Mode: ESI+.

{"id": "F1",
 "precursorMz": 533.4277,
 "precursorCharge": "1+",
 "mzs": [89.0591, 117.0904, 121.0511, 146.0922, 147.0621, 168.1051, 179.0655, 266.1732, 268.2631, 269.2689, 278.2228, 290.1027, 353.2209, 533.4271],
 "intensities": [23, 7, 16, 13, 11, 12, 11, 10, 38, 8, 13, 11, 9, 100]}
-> Fragments with one fitting formula: 146.0922 C5H12N3O2+, 89.0591 C4H9O2+. Possible markers: 89.0591 (polyethylene glycol unit). tR 471 s.

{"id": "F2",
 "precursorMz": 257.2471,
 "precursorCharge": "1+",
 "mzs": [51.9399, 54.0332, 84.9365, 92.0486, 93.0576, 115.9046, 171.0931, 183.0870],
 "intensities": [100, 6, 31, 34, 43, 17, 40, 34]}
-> Tentative composition C16H33O2+. Much of the strong signal is not assigned to this ion. tR 383 s.

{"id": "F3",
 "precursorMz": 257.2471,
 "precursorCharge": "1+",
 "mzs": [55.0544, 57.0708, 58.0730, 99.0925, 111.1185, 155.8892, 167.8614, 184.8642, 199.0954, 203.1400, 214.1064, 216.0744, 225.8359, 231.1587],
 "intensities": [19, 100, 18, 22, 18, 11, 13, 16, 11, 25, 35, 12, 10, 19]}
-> Tentative composition C16H33O2+. A better scan would help confirm this. Much of the strong signal is not assigned to this ion. tR 249 s.

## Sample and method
Organism or sample type: Tunicata
Acquired on: 6545 Q-TOF LC/MS
Preparation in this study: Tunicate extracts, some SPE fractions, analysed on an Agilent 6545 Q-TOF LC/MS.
Material: tunicate
Method: Agilent 6545 Q-TOF LC/MS
Title: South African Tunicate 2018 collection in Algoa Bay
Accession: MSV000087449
